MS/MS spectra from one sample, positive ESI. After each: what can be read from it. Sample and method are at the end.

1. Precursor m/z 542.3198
# VS (> 60 %)
70.0653 [C4H8N+]
# S (25–60 %)
86.0965 [C5H12N+]
# M (5–25 %)
72.0810 [C4H10N+]	84.0447 [C4H6NO+]	102.0551 [C4H8NO2+]	120.0809 [C8H10N+]	141.1025 [C7H13N2O+]	169.0973 [C8H13N2O2+]	199.1081 [C9H15N2O3+]	215.1391 [C10H19N2O3+]	227.1028 [C10H15N2O4+]	298.1402 [C13H20N3O5+]	411.2258	542.3190 [precursor]
# W (≤ 5 %)
132.1021 [C6H14NO2+]	230.0770 [C8H12N3O5+]	377.1443	471.2820 [C22H39N4O7+ (loss of C3H5NO)]
Annotation: Likely formula C25H43N5O8 ([M+H]+, ion C25H44N5O8+). RT = 4.3 min

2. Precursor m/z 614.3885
# VS (> 60 %)
84.0445 [C4H6NO+]	86.0965 [C5H12N+]	101.0711 [C4H9N2O+]	384.2239 [C17H30N5O5+]
# S (25–60 %)
72.0809 [C4H10N+]	157.1337 [C8H17N2O+]	313.1872	483.2926 [C22H39N6O6+]
# M (5–25 %)
70.0652 [C4H8N+]	154.0976 [C7H12N3O+]	155.0817 [C7H11N2O2+]	172.1082 [C7H14N3O2+]	182.0925 [C8H12N3O2+]	185.1286 [C9H17N2O2+]	200.1033 [C8H14N3O3+]	299.1717	370.2081 [C16H28N5O5+]	455.2972 [C21H39N6O5+]
Annotation: Tentatively CCC(C)C(NC(=O)C(NC(=O)C(C)NC(=O)C(C)N)C(C)C)C(=O)NC(CCC(N)=O)C(=O)NC(CC(C)C)C(=O)O or a related isomer (C28H51N7O8, [M+H]+). Class: Carboxylic acids and derivatives. RT = 4.3 min

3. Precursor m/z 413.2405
# VS (> 60 %)
72.0809 [C4H10N+]
# S (25–60 %)
86.0965 [C5H12N+]
# M (5–25 %)
55.0546 [C4H7+]	70.0653 [C4H8N+]	132.1021 [C6H14NO2+]	155.0816 [C7H11N2O2+]	231.1707 [C11H23N2O3+]	254.1499 [C12H20N3O3+]	282.1451 [C13H20N3O4+]
# W (≤ 5 %)
84.0444	229.1549 [C11H21N2O3+]
Annotation: Likely formula C19H32N4O6 ([M+H]+, ion C19H33N4O6+). RT = 4.3 min

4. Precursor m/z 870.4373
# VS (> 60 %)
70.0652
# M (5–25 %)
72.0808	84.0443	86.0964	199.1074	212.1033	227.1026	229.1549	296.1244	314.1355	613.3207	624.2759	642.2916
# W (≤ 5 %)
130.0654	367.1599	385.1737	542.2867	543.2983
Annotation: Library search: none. Formula: undetermined. Small ions: 86.0964 C5H12N+, 84.0443 C4H6NO+, 72.0808 C4H10N+, 70.0652 C4H8N+. RT = 4.3 min

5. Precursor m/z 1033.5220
# VS (> 60 %)
70.0652 [C4H8N+]
# S (25–60 %)
136.0759 [C8H10NO+]	628.3300
# M (5–25 %)
84.0445 [C4H6NO+]	86.0965 [C5H12N+]	101.0711 [C4H9N2O+]	185.0923 [C8H13N2O3+]	213.0872 [C9H13N2O4+]	265.1182 [C13H17N2O4+]	270.1083 [C11H16N3O5+]	287.1350	293.1134 [C14H17N2O5+]	398.1669	497.2359	741.4151	803.3547	902.4279	1033.5201 [precursor]
Annotation: Likely formula C47H72N10O16 ([M+H]+, ion C47H73N10O16+). RT = 4.4 min

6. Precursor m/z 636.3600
# VS (> 60 %)
72.0809 [C4H10N+]	86.0965 [C5H12N+]	136.0759 [C8H10NO+]
# S (25–60 %)
185.1651 [C10H21N2O+]	213.1600 [C11H21N2O2+]	342.2023 [C16H28N3O5+]
# M (5–25 %)
55.0546 [C4H7+]	84.0445 [C4H6NO+]	102.0551 [C4H8NO2+]	132.1021 [C6H14NO2+]	247.1076 [C13H15N2O3+]	265.1184 [C13H17N2O4+]	293.1136 [C14H17N2O5+]	295.1655 [C15H23N2O4+]	406.1974 [C20H28N3O6+]	424.2082 [C20H30N3O7+]	477.2719 [C24H37N4O6+]	505.2655 [C25H37N4O7+]
Annotation: Likely formula C31H49N5O9 ([M+H]+, ion C31H50N5O9+). RT = 4.4 min

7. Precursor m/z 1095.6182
# VS (> 60 %)
70.0652 [C4H8N+]
# S (25–60 %)
72.0809 [C4H10N+]	86.0965 [C5H12N+]	212.1031 [C9H14N3O3+]	641.3611
# M (5–25 %)
84.0445 [C4H6NO+]	129.1024 [C6H13N2O+]	167.0815 [C8H11N2O2+]	168.0770 [C7H10N3O2+]	169.0610 [C7H9N2O3+]	184.1082 [C8H14N3O2+]	225.0988 [C9H13N4O3+]	226.0826 [C9H12N3O4+]	243.1091 [C9H15N4O4+]	297.1558	325.1871	453.2459	1095.6191 [precursor]
Annotation: Best ion formula, uncertain: C48H83N14O15+. Class: Polypeptides. RT = 4.5 min

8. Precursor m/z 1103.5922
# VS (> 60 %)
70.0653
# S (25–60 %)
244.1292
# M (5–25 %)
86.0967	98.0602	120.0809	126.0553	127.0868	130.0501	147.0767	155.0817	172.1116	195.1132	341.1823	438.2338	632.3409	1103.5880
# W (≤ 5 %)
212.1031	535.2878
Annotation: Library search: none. Formula: undetermined. Small ions: 172.1116 C12H14N+, 155.0817 C7H11N2O2+, 147.0767 C5H11N2O3+, 130.0501 C5H8NO3+, 127.0868 C6H11N2O+, 126.0553 C6H8NO2+, 120.0809 C8H10N+, 98.0602 C5H8NO+, 86.0967 C5H12N+, 70.0653 C4H8N+. RT = 4.4 min

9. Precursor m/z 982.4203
# VS (> 60 %)
84.0445 [C4H6NO+]	86.0965 [C5H12N+]	120.0810 [C8H10N+]
# S (25–60 %)
157.1338 [C8H17N2O+]	235.1080
# M (5–25 %)
101.0711 [C4H9N2O+]	102.0551 [C4H8NO2+]	129.0659 [C5H9N2O2+]	150.0584 [C5H12NO2S+]	175.0867 [C10H11N2O+]	185.1288 [C9H17N2O2+]	240.0984	300.1558	389.1484	407.1595	576.2671	704.3248	833.3660
Annotation: Likely formula C42H63N9O16S ([M+H]+, ion C42H64N9O16S+). RT = 4.3 min

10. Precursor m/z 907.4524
# VS (> 60 %)
70.0652 [C4H8N+]	86.0965 [C5H12N+]	907.4507 [precursor]
# S (25–60 %)
120.0810 [C8H10N+]	357.2141
# M (5–25 %)
69.0700 [C5H9+]	84.0443 [C4H6NO+]	101.0094	102.0544 [C4H8NO2+]	110.0715 [C5H8N3+]	112.0874 [C5H10N3+]	127.0873 [C6H11N2O+]	155.0811 [C7H11N2O2+]	185.0558 [C7H9N2O4+]	226.1188 [C10H16N3O3+]	389.2042	610.2842	892.1211
Annotation: Best ion formula, uncertain: C40H63N10O14+. This scan alone may not settle the call. RT = 4.4 min

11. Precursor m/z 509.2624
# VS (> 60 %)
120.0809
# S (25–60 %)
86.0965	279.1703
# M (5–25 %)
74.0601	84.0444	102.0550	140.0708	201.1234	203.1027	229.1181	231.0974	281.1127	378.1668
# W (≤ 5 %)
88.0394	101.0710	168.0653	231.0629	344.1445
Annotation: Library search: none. Formula: undetermined. Small ions: 140.0708 C7H10NO2+, 120.0809 C8H10N+, 102.0550 C4H8NO2+, 86.0965 C5H12N+, 84.0444 C4H6NO+, 74.0601 C3H8NO+. RT = 4.3 min

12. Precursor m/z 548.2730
# VS (> 60 %)
70.0652 [C4H8N+]	86.0965 [C5H12N+]	263.1391 [C14H19N2O3+]
# M (5–25 %)
72.0808 [C4H10N+]	84.0444 [C4H6NO+]	101.0710 [C4H9N2O+]	189.1233 [C8H17N2O3+]	376.2231 [C20H30N3O4+]
# W (≤ 5 %)
118.0863 [C5H12NO2+]	143.1180 [C7H15N2O+]	212.1022	286.1390
Annotation: Best ion formula, uncertain: C26H38N5O8+. This ion alone may not settle the call. RT = 4.5 min

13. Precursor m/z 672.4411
# VS (> 60 %)
70.0653 [C4H8N+]
# S (25–60 %)
84.0445 [C4H6NO+]	86.0965 [C5H12N+]	183.1495 [C10H19N2O+]	415.2339 [C21H35O8+]	672.4406 [precursor]
# M (5–25 %)
102.0551 [C4H8NO2+]	112.0872 [C5H10N3+]	129.0661 [C5H9N2O2+]	169.1087 [C7H13N4O+]	188.0710 [C11H10NO2+]	197.1036 [C8H13N4O2+]	205.0976 [C11H13N2O2+]	211.1446 [C11H19N2O2+]	240.0986	258.1088 [C10H16N3O5+]	337.1519
# W (≤ 5 %)
147.0773 [C5H11N2O3+]
Annotation: Best ion formula, uncertain: C30H58N9O8+. RT = 4.4 min

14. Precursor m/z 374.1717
# VS (> 60 %)
116.0707 [C5H10NO2+]
# S (25–60 %)
70.0652 [C4H8N+]	120.0809 [C8H10N+]
# M (5–25 %)
84.0445 [C4H6NO+]	231.1127 [C13H15N2O2+]
# W (≤ 5 %)
186.0914 [C12H12NO+]
Annotation: Tentatively O=C1CCC(C(=O)NC(Cc2ccccc2)C(=O)N2CCCC2C(=O)O)N1 or a related isomer (C19H23N3O5, [M+H]+). RT = 4.4 min.
Possible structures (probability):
  O=C1CCC(C(=O)NC(Cc2ccccc2)C(=O)N2CCCC2C(=O)O)N1 as [M+H]+ (0.62)
  Glu-Phe-Pro, NC(CCC(=O)O)C(=O)NC(Cc1ccccc1)C(=O)N1CCCC1C(=O)O as [M+H-H2O]+ (0.08)
  something else (0.30)

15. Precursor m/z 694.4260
# VS (> 60 %)
110.0715 [C5H8N3+]	694.4268 [precursor]
# S (25–60 %)
70.0653 [C4H8N+]	86.0966 [C5H12N+]	251.1508 [C12H19N4O2+]
# M (5–25 %)
72.0807 [C4H10N+]	83.0605 [C4H7N2+]	84.0443 [C4H6NO+]	91.0680	95.0604 [C5H7N2+]	120.0808 [C8H10N+]	178.1340 [C10H16N3+]	223.1546	242.1499 [C11H20N3O3+]	344.1721	361.1984	563.3287 [C26H43N8O6+]	676.4122 [C32H54N9O7+ (loss of H2O)]
Annotation: Likely formula C32H55N9O8 ([M+H]+, ion C32H56N9O8+). RT = 4.3 min

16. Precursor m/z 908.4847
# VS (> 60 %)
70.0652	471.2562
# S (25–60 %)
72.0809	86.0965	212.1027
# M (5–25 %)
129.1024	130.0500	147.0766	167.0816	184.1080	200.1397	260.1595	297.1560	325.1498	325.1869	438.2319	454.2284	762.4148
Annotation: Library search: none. Formula: undetermined. Small ions: 167.0816 C8H11N2O2+, 147.0766 C5H11N2O3+, 130.0500 C5H8NO3+, 129.1024 C6H13N2O+, 86.0965 C5H12N+, 72.0809 C4H10N+, 70.0652 C4H8N+. RT = 4.5 min

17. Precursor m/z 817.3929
# VS (> 60 %)
70.0652 [C4H8N+]
# M (5–25 %)
84.0445 [C4H6NO+]	86.0965 [C5H12N+]	88.0394 [C3H6NO2+]	102.0553 [C4H8NO2+]	116.0708 [C5H10NO2+]	127.0869 [C6H11N2O+]	155.0813 [C7H11N2O2+]	157.0975 [C7H13N2O2+]	167.0820 [C8H11N2O2+]	181.0608 [C8H9N2O3+]	185.0921 [C8H13N2O3+]	242.1129	429.2704	555.2063	650.2746 [C27H44N3O15+]	668.2870	686.2966
Annotation: Best ion formula, uncertain: C34H57N8O15+. RT = 4.4 min

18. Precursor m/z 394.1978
# VS (> 60 %)
120.0809 [C8H10N+]	235.1078 [C12H15N2O3+]
# S (25–60 %)
130.0654 [C9H8N+]
# M (5–25 %)
86.0965 [C5H12N+]	88.0395 [C3H6NO2+]	132.1020 [C6H14NO2+]	144.0810 [C10H10N+]	172.0756 [C11H10NO+]	175.0868 [C10H11N2O+]	190.0865 [C11H12NO2+]	217.0970 [C12H13N2O2+]	263.1028 [C13H15N2O4+]
# W (≤ 5 %)
98.0239	103.0543
Annotation: Likely formula C19H27N3O6 ([M+H]+, ion C19H28N3O6+). Class: Polypeptides. RT = 4.3 min.
Possible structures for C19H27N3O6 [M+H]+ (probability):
  Asp-Phe-Leu, CC(C)CC(NC(=O)C(Cc1ccccc1)NC(=O)C(N)CC(=O)O)C(=O)O (0.30)
  Asp-Phe-Ile, CCC(C)C(NC(=O)C(Cc1ccccc1)NC(=O)C(N)CC(=O)O)C(=O)O (0.18)
  something else (0.52)

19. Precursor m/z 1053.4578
# VS (> 60 %)
86.0965 [C5H12N+]	120.0810 [C8H10N+]
# S (25–60 %)
84.0444 [C4H6NO+]	157.1337 [C8H17N2O+]	185.1291 [C9H17N2O2+]	235.1079
# M (5–25 %)
56.0498 [C3H6N+]	70.0651 [C4H8N+]	102.0552 [C4H8NO2+]	104.0530 [C4H10NS+]	129.0662 [C5H9N2O2+]	167.0818	175.0863 [C10H11N2O+]	240.0972	263.1028	300.1559	704.3283	833.3705
Annotation: Best ion formula, uncertain: C45H69N10O17S+. RT = 4.3 min

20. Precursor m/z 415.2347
# VS (> 60 %)
70.0653 [C4H8N+]
# S (25–60 %)
302.1501 [C16H20N3O3+]
# M (5–25 %)
86.0965 [C5H12N+]	183.1494 [C10H19N2O+]	188.0708 [C11H10NO2+]	205.0975 [C11H13N2O2+]	211.1446 [C11H19N2O2+]	415.2344 [precursor]
# W (≤ 5 %)
72.0809 [C4H10N+]
Annotation: Tentatively CCC(C)C(N)C(=O)N1CCCC1C(=O)NC(Cc1c[nH]c2ccccc12)C(=O)O or a related isomer (C22H30N4O4, [M+H]+). Class: Carboxylic acids and derivatives. RT = 4.4 min.
Possible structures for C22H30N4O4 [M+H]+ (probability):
  CC(C)CC(N)C(=O)N1CCCC1C(=O)NC(Cc1c[nH]c2ccccc12)C(=O)O (0.17)
  CCC(C)C(N)C(=O)N1CCCC1C(=O)NC(Cc1c[nH]c2ccccc12)C(=O)O (0.06)
  something else (0.77)

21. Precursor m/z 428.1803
# VS (> 60 %)
120.0810 [C8H10N+]	235.1080 [C12H15N2O3+]
# M (5–25 %)
88.0396 [C3H6NO2+]	130.0653 [C9H8N+]	166.0864 [C9H12NO2+]	172.0761 [C11H10NO+]	175.0866 [C10H11N2O+]	190.0862 [C11H12NO2+]	263.1034 [C13H15N2O4+]
# W (≤ 5 %)
58.0654	70.0288	91.0663	103.0541	144.0807 [C10H10N+]	217.0968 [C12H13N2O2+]
Annotation: Likely Asp-Phe-Phe, NC(CC(=O)O)C(=O)NC(Cc1ccccc1)C(=O)NC(Cc1ccccc1)C(=O)O or a close isomer (C22H25N3O6, [M+H]+). RT = 4.4 min.
Possible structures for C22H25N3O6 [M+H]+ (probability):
  Asp-Phe-Phe, NC(CC(=O)O)C(=O)NC(Cc1ccccc1)C(=O)NC(Cc1ccccc1)C(=O)O (0.74)
  something else (0.26)

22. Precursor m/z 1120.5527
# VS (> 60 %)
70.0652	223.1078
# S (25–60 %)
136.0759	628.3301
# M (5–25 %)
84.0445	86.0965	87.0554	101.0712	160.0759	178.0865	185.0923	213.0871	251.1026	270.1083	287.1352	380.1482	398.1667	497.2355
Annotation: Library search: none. Formula: undetermined. Small ions: 136.0759 C8H10NO+, 101.0712 C4H9N2O+, 87.0554 C3H7N2O+, 86.0965 C5H12N+, 84.0445 C4H6NO+, 70.0652 C4H8N+. RT = 4.4 min

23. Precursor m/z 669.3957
# VS (> 60 %)
70.0652 [C4H8N+]	72.0809 [C4H10N+]	343.1976
# S (25–60 %)
86.0965 [C5H12N+]
# M (5–25 %)
87.0552 [C3H7N2O+]	167.0815 [C8H11N2O2+]	184.1081 [C8H14N3O2+]	212.1045 [C11H16O4+•]	214.1185 [C9H16N3O3+]	229.1177 [C10H17N2O4+]	246.1456	327.2030	456.2791 [C16H38N7O8+]	669.3967 [precursor]
# W (≤ 5 %)
55.0546 [C4H7+]	141.1024 [C7H13N2O+]	166.0867 [C9H12NO2+]	213.0871 [C9H13N2O4+]
Annotation: Likely formula C30H52N8O9 ([M+H]+, ion C30H53N8O9+). RT = 4.5 min

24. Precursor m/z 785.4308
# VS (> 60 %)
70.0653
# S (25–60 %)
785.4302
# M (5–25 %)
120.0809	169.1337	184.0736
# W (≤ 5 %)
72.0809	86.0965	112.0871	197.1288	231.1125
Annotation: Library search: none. Formula: undetermined. Small ions: 169.1337 C9H17N2O+, 120.0809 C8H10N+, 70.0653 C4H8N+. RT = 4.4 min

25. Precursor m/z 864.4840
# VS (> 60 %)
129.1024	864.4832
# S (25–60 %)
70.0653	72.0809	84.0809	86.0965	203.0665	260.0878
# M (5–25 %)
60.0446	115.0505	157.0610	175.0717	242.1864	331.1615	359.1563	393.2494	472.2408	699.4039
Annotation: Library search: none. Formula: undetermined. Small ions: 157.0610 C6H9N2O3+, 129.1024 C6H13N2O+, 115.0505 C4H7N2O2+, 86.0965 C5H12N+, 84.0809 C5H10N+, 72.0809 C4H10N+, 70.0653 C4H8N+, 60.0446 C2H6NO+. RT = 4.3 min

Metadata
Organism or sample type: Homo sapiens
Instrument: Q Exactive
Sample: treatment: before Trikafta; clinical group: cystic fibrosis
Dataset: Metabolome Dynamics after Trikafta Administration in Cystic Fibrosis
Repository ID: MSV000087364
